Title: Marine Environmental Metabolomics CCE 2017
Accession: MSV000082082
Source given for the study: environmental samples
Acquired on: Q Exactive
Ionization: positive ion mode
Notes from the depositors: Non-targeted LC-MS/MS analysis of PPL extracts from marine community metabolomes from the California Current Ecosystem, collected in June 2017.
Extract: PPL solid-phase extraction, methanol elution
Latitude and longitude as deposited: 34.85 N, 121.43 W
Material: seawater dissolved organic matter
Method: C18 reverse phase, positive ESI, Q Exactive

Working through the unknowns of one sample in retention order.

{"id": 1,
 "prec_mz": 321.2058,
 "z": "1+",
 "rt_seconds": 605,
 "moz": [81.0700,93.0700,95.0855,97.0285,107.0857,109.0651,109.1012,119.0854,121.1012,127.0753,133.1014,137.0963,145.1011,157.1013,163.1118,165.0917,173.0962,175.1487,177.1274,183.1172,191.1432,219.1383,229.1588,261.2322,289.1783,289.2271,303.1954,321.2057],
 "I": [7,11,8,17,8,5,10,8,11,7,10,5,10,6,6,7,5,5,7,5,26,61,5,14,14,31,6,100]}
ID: Fragments with one fitting formula: 163.1118 C11H15O+, 137.0963 C9H13O+, 127.0753 C7H11O2+, 121.1012 C9H13+, 119.0854 C9H11+, 109.1012 C8H13+, 109.0651 C7H9O+, 107.0857 C8H11+, 97.0285 C5H5O2+, 95.0855 C7H11+, 93.0700 C7H9+, 81.0700 C6H9+.

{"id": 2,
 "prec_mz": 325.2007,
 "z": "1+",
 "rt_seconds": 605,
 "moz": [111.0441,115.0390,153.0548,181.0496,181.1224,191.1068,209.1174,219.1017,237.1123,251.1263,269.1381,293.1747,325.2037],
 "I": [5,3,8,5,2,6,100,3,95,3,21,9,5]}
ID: Fragments with one fitting formula: 153.0548 C8H9O3+.

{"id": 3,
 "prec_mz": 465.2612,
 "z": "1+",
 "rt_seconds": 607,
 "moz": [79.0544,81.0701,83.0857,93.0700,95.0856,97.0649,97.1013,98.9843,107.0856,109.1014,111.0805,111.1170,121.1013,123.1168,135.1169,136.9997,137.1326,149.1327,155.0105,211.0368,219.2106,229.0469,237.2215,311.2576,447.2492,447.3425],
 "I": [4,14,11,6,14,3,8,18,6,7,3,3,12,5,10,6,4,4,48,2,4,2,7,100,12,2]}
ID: Fragments with one fitting formula: 135.1169 C10H15+, 121.1013 C9H13+, 109.1014 C8H13+, 107.0856 C8H11+, 97.1013 C7H13+, 95.0856 C7H11+, 93.0700 C7H9+, 83.0857 C6H11+, 81.0701 C6H9+.

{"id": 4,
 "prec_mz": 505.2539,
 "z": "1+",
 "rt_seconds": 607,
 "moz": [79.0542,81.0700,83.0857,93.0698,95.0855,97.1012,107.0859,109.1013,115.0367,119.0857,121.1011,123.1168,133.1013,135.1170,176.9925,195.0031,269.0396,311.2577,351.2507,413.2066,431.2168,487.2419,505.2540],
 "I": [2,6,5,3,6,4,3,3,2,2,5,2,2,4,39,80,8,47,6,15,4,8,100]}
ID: Fragments with one fitting formula: 121.1011 C9H13+, 95.0855 C7H11+, 83.0857 C6H11+, 81.0700 C6H9+.

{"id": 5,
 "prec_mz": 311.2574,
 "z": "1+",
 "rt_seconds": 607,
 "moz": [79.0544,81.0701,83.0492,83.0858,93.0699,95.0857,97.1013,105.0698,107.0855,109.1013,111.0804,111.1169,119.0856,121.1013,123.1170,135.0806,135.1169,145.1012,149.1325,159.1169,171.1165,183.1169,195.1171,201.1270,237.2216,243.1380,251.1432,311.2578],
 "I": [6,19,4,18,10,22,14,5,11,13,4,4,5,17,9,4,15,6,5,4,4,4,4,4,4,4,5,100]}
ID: Fragments with one fitting formula: 149.1325 C11H17+, 135.1169 C10H15+, 123.1170 C9H15+, 121.1013 C9H13+, 111.1169 C8H15+, 111.0804 C7H11O+, 109.1013 C8H13+, 107.0855 C8H11+, 105.0698 C8H9+, 97.1013 C7H13+, 95.0857 C7H11+, 93.0699 C7H9+, 83.0858 C6H11+, 83.0492 C5H7O+, 81.0701 C6H9+, 79.0544 C6H7+. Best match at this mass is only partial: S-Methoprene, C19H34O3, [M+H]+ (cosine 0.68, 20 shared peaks).

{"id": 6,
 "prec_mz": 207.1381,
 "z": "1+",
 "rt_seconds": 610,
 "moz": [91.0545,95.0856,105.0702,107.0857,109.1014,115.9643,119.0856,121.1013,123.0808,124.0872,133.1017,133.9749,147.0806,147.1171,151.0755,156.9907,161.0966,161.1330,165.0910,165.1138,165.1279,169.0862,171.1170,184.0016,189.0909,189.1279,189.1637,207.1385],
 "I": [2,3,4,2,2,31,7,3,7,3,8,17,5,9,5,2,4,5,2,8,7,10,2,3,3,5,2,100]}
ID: Fragments with one fitting formula: 165.1279 C11H17O+, 161.1330 C12H17+, 151.0755 C9H11O2+, 147.1171 C11H15+, 123.0808 C8H11O+, 121.1013 C9H13+, 119.0856 C9H11+, 109.1014 C8H13+, 107.0857 C8H11+, 105.0702 C8H9+, 95.0856 C7H11+, 91.0545 C7H7+.

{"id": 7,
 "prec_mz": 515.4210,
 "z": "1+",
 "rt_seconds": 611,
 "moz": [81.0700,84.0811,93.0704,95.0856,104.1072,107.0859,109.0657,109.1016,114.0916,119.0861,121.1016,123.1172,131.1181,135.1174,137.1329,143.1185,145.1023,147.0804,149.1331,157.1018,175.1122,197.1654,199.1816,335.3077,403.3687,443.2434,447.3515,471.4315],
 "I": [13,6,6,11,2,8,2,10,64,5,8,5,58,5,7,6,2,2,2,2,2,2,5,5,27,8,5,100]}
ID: Fragments with one fitting formula: 137.1329 C10H17+, 135.1174 C10H15+, 131.1181 C6H15N2O+, 123.1172 C9H15+, 121.1016 C9H13+, 119.0861 C9H11+, 114.0916 C6H12NO+, 109.1016 C8H13+, 107.0859 C8H11+, 95.0856 C7H11+, 93.0704 C7H9+, 84.0811 C5H10N+, 81.0700 C6H9+.

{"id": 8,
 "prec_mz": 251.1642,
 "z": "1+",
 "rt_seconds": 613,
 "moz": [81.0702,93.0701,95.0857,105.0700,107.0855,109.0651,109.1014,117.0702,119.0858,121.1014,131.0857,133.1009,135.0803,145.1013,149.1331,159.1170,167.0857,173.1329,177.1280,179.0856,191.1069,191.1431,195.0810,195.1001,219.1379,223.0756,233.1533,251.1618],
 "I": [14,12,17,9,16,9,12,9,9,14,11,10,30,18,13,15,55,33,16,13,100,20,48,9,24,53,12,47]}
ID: Fragments with one fitting formula: 173.1329 C13H17+, 159.1170 C12H15+, 135.0803 C9H11O+, 131.0857 C10H11+, 121.1014 C9H13+, 119.0858 C9H11+, 117.0702 C9H9+, 109.1014 C8H13+, 109.0651 C7H9O+, 107.0855 C8H11+, 105.0700 C8H9+, 95.0857 C7H11+, 93.0701 C7H9+, 81.0702 C6H9+.

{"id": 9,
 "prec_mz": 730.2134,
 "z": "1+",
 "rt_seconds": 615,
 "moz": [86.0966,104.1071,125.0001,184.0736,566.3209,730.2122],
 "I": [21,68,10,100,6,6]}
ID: Fragments with one fitting formula: 104.1071 C5H14NO+, 86.0966 C5H12N+.

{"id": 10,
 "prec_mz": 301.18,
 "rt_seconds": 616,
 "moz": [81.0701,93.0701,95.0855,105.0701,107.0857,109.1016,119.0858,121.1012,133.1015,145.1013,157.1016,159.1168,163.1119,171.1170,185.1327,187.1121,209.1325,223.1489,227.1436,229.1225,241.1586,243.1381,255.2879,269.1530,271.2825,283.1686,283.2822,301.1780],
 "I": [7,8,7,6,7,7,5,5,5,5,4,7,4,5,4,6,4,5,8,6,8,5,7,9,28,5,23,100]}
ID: Fragments with one fitting formula: 171.1170 C13H15+, 163.1119 C11H15O+, 159.1168 C12H15+, 121.1012 C9H13+, 119.0858 C9H11+, 109.1016 C8H13+, 107.0857 C8H11+, 105.0701 C8H9+, 95.0855 C7H11+, 93.0701 C7H9+, 81.0701 C6H9+.

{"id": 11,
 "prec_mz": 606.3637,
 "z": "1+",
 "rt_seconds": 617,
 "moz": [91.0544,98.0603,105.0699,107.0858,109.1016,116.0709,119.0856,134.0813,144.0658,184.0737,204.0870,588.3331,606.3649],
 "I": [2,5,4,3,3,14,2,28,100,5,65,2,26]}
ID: Fragments with one fitting formula: 144.0658 C6H10NO3+, 134.0813 C5H12NO3+, 116.0709 C5H10NO2+, 98.0603 C5H8NO+.

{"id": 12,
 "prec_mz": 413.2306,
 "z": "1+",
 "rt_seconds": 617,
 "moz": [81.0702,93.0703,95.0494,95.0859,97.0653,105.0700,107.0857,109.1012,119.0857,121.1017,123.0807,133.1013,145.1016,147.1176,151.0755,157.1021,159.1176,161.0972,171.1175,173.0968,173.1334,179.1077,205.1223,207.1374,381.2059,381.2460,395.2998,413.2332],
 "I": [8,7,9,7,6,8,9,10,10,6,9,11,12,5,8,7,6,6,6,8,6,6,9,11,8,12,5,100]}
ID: Fragments with one fitting formula: 171.1175 C13H15+, 151.0755 C9H11O2+, 123.0807 C8H11O+, 121.1017 C9H13+, 119.0857 C9H11+, 109.1012 C8H13+, 107.0857 C8H11+, 105.0700 C8H9+, 97.0653 C6H9O+, 95.0859 C7H11+, 95.0494 C6H7O+, 93.0703 C7H9+, 81.0702 C6H9+.

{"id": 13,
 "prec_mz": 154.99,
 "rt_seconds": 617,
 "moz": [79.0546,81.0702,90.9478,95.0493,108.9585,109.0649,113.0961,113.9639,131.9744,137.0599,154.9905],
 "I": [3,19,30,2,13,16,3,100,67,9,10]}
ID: Probably not a sample metabolite as such: iron adduct ion, FeC4H7N2O+. (p = 0.91)

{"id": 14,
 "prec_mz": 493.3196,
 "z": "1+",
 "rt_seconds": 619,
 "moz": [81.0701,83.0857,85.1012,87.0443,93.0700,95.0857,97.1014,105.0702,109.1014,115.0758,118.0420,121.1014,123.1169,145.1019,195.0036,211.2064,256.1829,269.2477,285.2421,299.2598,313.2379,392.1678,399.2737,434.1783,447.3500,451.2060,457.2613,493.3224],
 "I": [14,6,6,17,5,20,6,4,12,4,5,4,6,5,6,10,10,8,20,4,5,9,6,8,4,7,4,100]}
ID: Fragments with one fitting formula: 123.1169 C9H15+, 121.1014 C9H13+, 115.0758 C6H11O2+, 109.1014 C8H13+, 105.0702 C8H9+, 97.1014 C7H13+, 95.0857 C7H11+, 93.0700 C7H9+, 87.0443 C4H7O2+, 85.1012 C6H13+, 83.0857 C6H11+, 81.0701 C6H9+.

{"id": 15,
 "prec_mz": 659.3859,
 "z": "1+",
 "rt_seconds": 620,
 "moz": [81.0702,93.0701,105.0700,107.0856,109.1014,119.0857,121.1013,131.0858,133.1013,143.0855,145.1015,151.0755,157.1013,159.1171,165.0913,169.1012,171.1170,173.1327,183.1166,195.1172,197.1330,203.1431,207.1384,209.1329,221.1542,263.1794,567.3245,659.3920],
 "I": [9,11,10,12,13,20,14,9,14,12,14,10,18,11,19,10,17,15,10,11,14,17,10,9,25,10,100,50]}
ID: Fragments with one fitting formula: 173.1327 C13H17+, 171.1170 C13H15+, 169.1012 C13H13+, 165.0913 C10H13O2+, 159.1171 C12H15+, 151.0755 C9H11O2+, 143.0855 C11H11+, 131.0858 C10H11+, 121.1013 C9H13+, 119.0857 C9H11+, 109.1014 C8H13+, 107.0856 C8H11+, 105.0700 C8H9+, 93.0701 C7H9+, 81.0702 C6H9+.

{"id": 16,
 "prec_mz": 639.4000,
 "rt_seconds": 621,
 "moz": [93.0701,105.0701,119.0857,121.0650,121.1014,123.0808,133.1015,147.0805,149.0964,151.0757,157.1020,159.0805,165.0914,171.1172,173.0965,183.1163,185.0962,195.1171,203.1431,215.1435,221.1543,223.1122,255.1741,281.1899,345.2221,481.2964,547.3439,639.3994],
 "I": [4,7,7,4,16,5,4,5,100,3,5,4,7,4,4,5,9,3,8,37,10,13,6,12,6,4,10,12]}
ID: Fragments with one fitting formula: 165.0914 C10H13O2+, 149.0964 C10H13O+, 121.1014 C9H13+, 119.0857 C9H11+, 105.0701 C8H9+.

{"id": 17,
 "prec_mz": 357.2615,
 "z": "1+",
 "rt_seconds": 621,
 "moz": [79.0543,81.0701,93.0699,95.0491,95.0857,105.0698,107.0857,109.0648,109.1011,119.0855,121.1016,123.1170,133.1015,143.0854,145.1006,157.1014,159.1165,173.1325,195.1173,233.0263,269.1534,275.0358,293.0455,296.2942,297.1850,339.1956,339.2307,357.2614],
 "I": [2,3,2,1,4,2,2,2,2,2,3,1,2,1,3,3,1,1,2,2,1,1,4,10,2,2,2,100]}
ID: Fragments with one fitting formula: 173.1325 C13H17+, 159.1165 C12H15+, 143.0854 C11H11+, 123.1170 C9H15+, 121.1016 C9H13+, 119.0855 C9H11+, 109.1011 C8H13+, 109.0648 C7H9O+, 107.0857 C8H11+, 105.0698 C8H9+, 95.0857 C7H11+, 95.0491 C6H7O+, 93.0699 C7H9+, 81.0701 C6H9+, 79.0543 C6H7+.

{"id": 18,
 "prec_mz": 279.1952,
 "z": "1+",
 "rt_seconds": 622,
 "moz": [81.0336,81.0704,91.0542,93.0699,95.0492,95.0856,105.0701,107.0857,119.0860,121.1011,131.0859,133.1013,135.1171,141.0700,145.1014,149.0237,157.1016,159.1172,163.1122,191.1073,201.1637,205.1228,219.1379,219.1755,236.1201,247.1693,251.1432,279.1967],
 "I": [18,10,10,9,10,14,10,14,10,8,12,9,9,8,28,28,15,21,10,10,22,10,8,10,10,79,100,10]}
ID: Fragments with one fitting formula: 163.1122 C11H15O+, 159.1172 C12H15+, 135.1171 C10H15+, 131.0859 C10H11+, 121.1011 C9H13+, 119.0860 C9H11+, 107.0857 C8H11+, 105.0701 C8H9+, 95.0856 C7H11+, 95.0492 C6H7O+, 93.0699 C7H9+, 91.0542 C7H7+, 81.0704 C6H9+, 81.0336 C5H5O+.

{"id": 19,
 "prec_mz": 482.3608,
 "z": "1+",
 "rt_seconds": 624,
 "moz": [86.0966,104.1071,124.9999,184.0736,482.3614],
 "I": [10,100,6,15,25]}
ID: Fragments with one fitting formula: 104.1071 C5H14NO+, 86.0966 C5H12N+. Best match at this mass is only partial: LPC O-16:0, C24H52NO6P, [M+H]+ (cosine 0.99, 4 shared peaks).
